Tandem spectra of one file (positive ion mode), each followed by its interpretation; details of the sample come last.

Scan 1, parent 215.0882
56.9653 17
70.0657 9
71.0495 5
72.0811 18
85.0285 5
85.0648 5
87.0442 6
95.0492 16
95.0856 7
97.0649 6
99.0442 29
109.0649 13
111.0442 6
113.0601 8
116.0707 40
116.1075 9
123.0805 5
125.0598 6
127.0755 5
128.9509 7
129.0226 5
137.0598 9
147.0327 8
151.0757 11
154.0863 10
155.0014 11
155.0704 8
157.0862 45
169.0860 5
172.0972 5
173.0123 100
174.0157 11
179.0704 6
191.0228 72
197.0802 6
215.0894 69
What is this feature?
Tentative composition C8H16NaO5+. Another ion of the same compound would help confirm this. Some main peaks are unassigned, so the spectrum may be mixed. Observed at 0.5 min.

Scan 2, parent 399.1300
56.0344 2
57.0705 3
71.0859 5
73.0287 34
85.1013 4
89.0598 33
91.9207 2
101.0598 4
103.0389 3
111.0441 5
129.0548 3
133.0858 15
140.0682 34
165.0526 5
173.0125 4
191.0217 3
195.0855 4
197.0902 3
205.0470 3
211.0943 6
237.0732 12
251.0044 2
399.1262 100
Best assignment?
Low-mass fragments fit 103.0389 C4H7O3+, 89.0598 C4H9O2+, 85.1013 C6H13+, 73.0287 C3H5O2+, 71.0859 C5H11+, 57.0705 C4H9+. Observed at 0.5 min.

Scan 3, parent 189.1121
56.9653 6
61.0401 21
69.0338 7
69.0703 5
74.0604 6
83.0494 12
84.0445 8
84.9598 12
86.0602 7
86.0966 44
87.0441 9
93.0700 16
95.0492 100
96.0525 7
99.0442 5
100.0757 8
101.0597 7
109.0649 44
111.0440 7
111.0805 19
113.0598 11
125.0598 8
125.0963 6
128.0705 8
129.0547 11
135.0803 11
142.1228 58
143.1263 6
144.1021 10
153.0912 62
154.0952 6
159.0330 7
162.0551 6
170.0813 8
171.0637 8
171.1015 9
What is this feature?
Precursor loses 2 H2O to 153.0912, 3 H2O to 135.0803. Low-mass fragments fit 87.0441 C4H7O2+, 86.0966 C5H12N+, 69.0703 C5H9+, 69.0338 C4H5O+. Observed at 0.5 min.

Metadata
Source: Homo sapiens
MS platform: Q Exactive
Run details: extract: ethanol-water (9:1); material: oral cavity swab; method: C18 reverse phase, positive ESI, Q Exactive; time: day 4
